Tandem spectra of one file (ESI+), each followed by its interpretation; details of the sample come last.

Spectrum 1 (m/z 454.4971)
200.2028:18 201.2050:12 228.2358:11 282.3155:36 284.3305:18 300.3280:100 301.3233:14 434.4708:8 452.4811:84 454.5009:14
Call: Ion formula probably C30H64NO+. Estimated probability 0.77. Elutes at 10.6 min.
Fragment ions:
- 454.5009: precursor
- 300.3280: C19H42NO+
- 284.3305: C19H42N+
- 282.3155: C19H40N+
- 200.2028: C12H26NO+

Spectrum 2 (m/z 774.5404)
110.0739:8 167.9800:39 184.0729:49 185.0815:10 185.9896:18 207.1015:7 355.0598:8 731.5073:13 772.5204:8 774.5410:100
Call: Ion formula probably C45H77NO7P+. Estimated probability 0.58. Elutes at 10.6 min.
Fragment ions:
- 774.5410: precursor
- 731.5073: C43H72O7P+
- 207.1015: C12H15O3+
- 185.0815: C9H13O4+
- 184.0729: C5H15NO4P+

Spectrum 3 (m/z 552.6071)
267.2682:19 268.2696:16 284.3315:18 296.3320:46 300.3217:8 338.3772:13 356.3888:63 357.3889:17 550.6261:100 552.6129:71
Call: Ion formula probably C37H78NO+. Estimated probability 0.72. Elutes at 10.6 min.
Fragment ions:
- 552.6129: precursor
- 356.3888: C23H50NO+
- 338.3772: C23H48N+
- 296.3320: C20H42N+
- 284.3315: C19H42N+
- 267.2682: C18H35O+

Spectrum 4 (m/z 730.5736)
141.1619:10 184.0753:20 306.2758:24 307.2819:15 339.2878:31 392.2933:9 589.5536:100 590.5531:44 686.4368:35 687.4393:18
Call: Ion formula C41H81NO7P+; adduct and structure open. Class: Glycerophospholipids. A better scan would help confirm this. Estimated probability 0.97. Elutes at 10.5 min.
Fragment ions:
- 590.5531: C38H72NO3+
- 589.5536: C39H73O3+
- 392.2933: C20H43NO4P+
- 184.0753: C12H10NO+

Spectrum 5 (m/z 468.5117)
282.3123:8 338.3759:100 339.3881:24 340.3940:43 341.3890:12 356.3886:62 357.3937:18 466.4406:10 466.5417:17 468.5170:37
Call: Ion formula probably C31H66NO+. Elutes at 10.5 min.

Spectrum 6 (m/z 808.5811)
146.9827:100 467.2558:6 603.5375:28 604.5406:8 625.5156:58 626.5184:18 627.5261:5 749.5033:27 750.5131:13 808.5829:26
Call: Ion formula C44H84NNaO8P+; adduct and structure open. Class: Glycerophospholipids. Estimated probability 0.95. Elutes at 10.5 min.
Fragment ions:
- 808.5829: precursor
- 467.2558: C23H41NaO6P+
- 146.9827: C2H5NaO4P+

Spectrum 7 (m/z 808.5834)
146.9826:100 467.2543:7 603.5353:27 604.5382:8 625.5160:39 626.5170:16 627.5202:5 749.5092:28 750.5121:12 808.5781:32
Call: Ion formula C44H84NNaO8P+; adduct and structure open. Class: Glycerophospholipids. Estimated probability 0.95. Elutes at 10.5 min.
Fragment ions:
- 749.5092: C41H75NaO8P+
- 467.2543: C23H41NaO6P+
- 146.9826: C2H5NaO4P+

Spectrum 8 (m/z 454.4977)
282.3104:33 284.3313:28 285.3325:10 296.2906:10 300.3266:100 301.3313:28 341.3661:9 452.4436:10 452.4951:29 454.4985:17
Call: Ion formula probably C30H64NO+. Estimated probability 0.84. Elutes at 10.5 min.
Fragment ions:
- 454.4985: precursor
- 300.3266: C19H42NO+
- 284.3313: C19H42N+

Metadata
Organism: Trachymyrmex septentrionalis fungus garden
Instrument: maXis
This injection: extract: dichloromethane:methanol 2:1; method: C18 reversed phase, ESI positive, maXis Q-TOF; material: fungus garden
Title: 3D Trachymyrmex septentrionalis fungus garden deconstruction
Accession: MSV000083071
